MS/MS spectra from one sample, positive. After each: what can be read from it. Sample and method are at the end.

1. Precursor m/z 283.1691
Major (over 25%)	107.049 [C7H7O+] 283.168 [precursor]
Moderate (5 to 25%)	189.128 [C13H17O+]
Minor (up to 5%)	108.052 133.064 [C9H9O+] 147.081
Assignment: C19H23O2+; most likely C19H22O2 as [M+H]+. No structure assigned. This scan alone may not settle the call. Elutes at 226 s.

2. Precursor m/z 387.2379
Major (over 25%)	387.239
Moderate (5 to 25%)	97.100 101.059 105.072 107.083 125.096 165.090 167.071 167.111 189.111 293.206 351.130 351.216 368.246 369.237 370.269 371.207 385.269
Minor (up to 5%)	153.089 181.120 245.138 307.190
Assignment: Tentative composition C20H35O7+. This scan alone may not settle the call. Elutes at 262 s.

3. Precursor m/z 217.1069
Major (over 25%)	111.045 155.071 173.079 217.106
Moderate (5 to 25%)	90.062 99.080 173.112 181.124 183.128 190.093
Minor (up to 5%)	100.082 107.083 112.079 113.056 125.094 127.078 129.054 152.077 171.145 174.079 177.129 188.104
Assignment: Tentative composition C10H17O5+. Elutes at 258 s.

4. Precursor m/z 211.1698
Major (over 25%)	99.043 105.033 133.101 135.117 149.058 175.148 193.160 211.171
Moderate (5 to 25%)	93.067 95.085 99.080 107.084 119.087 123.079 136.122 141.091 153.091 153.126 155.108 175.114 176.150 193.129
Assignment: Losses from the precursor: H2O to 193.160, 2 H2O to 175.148, C4H8 to 155.108. Low-mass fragments fit 153.091 C9H13O2+, 141.091 C8H13O2+, 135.117 C10H15+, 99.080 C6H11O+. Elutes at 242 s.

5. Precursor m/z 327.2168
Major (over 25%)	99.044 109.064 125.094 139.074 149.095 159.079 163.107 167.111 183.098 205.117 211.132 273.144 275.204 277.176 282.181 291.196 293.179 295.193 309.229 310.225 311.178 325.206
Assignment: Tentative composition C18H31O5+. Much of the strong signal is not assigned to this ion. Elutes at 238 s.

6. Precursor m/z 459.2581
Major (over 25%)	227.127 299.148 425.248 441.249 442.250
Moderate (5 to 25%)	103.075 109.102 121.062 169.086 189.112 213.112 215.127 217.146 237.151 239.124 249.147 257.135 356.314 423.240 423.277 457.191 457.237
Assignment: Tentative composition C23H39O9+. Elutes at 277 s.

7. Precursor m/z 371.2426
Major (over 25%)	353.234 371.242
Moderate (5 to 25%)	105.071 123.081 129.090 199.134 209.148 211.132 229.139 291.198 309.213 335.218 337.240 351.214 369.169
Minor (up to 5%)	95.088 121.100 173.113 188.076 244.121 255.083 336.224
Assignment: Tentative composition C20H35O6+. This scan alone may not settle the call. Elutes at 281 s.

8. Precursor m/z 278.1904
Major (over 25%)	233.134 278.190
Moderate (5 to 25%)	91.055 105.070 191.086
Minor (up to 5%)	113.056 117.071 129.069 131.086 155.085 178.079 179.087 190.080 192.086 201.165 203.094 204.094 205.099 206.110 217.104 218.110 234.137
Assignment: Composition C20H24N+; not identified further. This scan alone may not settle the call. Elutes at 254 s.

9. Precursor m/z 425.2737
Major (over 25%)	103.075 [C5H11O2+] 133.085 [C6H13O3+] 147.101 [C7H15O3+] 173.117 [C9H17O3+] 423.236
Moderate (5 to 25%)	85.064 [C5H9O+] 87.043 [C4H7O2+] 104.078 125.059 [C7H9O2+] 129.091 [C7H13O2+] 141.091 [C8H13O2+] 157.124 165.091 [C10H13O2+] 165.122 197.121 217.145 239.090 407.207 407.242 407.301 409.268 423.195
Assignment: Tentative composition C20H41O9+. Elutes at 223 s.
Candidates for C20H40O9 [M+H]+, with the chance of each: C=CCOCCOCCOCCOCCOCCOCCOCCOCCOC (18%); none of these (82%)

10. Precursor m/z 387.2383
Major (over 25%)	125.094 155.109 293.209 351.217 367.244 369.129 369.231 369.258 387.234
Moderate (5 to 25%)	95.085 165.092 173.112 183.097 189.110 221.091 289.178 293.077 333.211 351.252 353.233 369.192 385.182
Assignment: Losses from the precursor: 2 H2O to 351.217. Low-mass fragments fit 95.085 C7H11+. Elutes at 264 s.

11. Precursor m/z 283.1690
Major (over 25%)	107.049 [C7H7O+] 211.073 283.169 [precursor]
Moderate (5 to 25%)	108.051 109.067 131.086 [C10H11+] 135.081 [C9H11O+] 157.084 173.098 175.075 [C11H11O2+] 189.130 190.127 212.082 [C14H12O2+•] 221.119 225.150 236.174 249.146 265.147 265.174 267.160 281.152 281.189
Assignment: Tentative composition C19H23O2+. Elutes at 229 s.

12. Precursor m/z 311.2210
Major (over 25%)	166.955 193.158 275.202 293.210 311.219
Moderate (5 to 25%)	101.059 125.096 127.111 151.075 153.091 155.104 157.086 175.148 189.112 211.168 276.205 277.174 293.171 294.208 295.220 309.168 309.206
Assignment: Composition C18H31O4+; not identified further. Elutes at 277 s.

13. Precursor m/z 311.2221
Major (over 25%)	123.081 [C8H11O+] 155.107 [C9H15O2+] 193.159 [C13H21O+] 211.169 [C13H23O2+] 275.201 [C18H27O2+] 293.212 311.220 [precursor]
Moderate (5 to 25%)	99.044 [C5H7O2+] 105.069 [C8H9+] 107.084 127.112 [C8H15O+] 143.106 [C8H15O2+] 147.104 149.098 165.128 [C11H17O+] 175.148 [C13H19+] 189.128 209.115 212.173 257.192 277.124 294.212
Assignment: Composition C18H31O4+; not identified further. Elutes at 231 s.

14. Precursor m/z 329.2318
Major (over 25%)	157.122 [C9H17O2+] 211.133 [C12H19O3+] 293.210 [C18H29O3+] 311.221 [C18H31O4+]
Moderate (5 to 25%)	97.065 [C6H9O+] 109.103 119.084 155.107 [C9H15O2+] 165.127 [C11H17O+] 173.117 [C9H17O3+] 189.112 [C9H17O4+] 191.106 193.122 195.140 223.132 231.210 [C17H27+] 275.199 277.208 294.212 295.193 295.219 312.224
Assignment: C18H33O5+; most likely C18H32O5 as [M+H]+. No structure assigned. Elutes at 276 s.

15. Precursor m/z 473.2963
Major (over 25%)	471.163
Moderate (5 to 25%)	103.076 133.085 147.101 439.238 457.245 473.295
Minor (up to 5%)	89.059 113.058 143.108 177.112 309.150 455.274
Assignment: Tentative composition C21H45O11+. This scan alone may not settle the call. Much of the strong signal is not assigned to this ion. Elutes at 253 s.

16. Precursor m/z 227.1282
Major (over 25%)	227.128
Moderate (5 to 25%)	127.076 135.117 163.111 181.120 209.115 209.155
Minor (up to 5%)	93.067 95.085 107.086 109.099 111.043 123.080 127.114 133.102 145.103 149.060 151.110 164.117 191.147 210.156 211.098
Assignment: Composition C12H19O4+; not identified further. This scan alone may not settle the call. Elutes at 229 s.

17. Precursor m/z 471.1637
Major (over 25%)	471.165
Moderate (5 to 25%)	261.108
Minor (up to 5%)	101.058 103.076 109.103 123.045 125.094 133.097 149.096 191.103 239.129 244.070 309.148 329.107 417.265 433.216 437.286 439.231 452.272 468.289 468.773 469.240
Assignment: Low-mass fragments fit 149.096 C10H13O+, 133.097 C5H13N2O2+. Elutes at 255 s.

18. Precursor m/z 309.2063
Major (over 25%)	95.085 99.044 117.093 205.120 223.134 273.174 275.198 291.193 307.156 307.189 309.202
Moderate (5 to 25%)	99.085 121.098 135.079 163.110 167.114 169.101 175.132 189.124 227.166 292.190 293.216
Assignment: Low-mass fragments fit 99.044 C5H7O2+. Elutes at 252 s.

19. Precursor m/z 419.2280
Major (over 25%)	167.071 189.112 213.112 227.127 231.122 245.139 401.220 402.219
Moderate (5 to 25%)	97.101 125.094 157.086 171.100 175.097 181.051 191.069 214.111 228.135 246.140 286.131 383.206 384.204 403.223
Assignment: Composition C20H35O9+; not identified further. Elutes at 256 s.

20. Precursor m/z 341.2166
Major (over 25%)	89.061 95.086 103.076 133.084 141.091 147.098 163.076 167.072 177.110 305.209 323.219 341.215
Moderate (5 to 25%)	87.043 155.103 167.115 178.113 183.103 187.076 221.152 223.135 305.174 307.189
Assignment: Tentative composition C15H33O8+. This scan alone may not settle the call. Elutes at 241 s.

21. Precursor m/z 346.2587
Major (over 25%)	211.167 311.222 [C18H31O4+]
Moderate (5 to 25%)	107.084 111.080 [C7H11O+] 125.095 127.110 151.113 155.106 [C9H15O2+] 189.129 193.159 209.155 227.163 275.199 [C18H27O2+] 291.195 293.212 294.216 309.201 312.224 327.219 346.254 [precursor]
Minor (up to 5%)	124.085 273.149
Assignment: Tentative composition C18H36NO5+. This scan alone may not settle the call. Elutes at 235 s.

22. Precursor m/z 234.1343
Major (over 25%)	173.080 [C8H13O4+] 217.107 [C10H17O5+]
Moderate (5 to 25%)	111.044 [C6H7O2+] 155.070 [C8H11O3+] 218.109 234.131 [precursor]
Minor (up to 5%)	125.057 151.076
Assignment: [M+NH4]+ of C10H16O5, probably Lactone G (AA-DEG), O=C1CCCCC(=O)OCCOCCO1. This scan alone may not settle the call. Elutes at 221 s.
Candidates for C10H16O5 [M+NH4]+, with the chance of each: Lactone G (AA-DEG), O=C1CCCCC(=O)OCCOCCO1 (80%); none of these (20%)

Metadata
Study organism: Homo sapiens
MS platform: maXis
Study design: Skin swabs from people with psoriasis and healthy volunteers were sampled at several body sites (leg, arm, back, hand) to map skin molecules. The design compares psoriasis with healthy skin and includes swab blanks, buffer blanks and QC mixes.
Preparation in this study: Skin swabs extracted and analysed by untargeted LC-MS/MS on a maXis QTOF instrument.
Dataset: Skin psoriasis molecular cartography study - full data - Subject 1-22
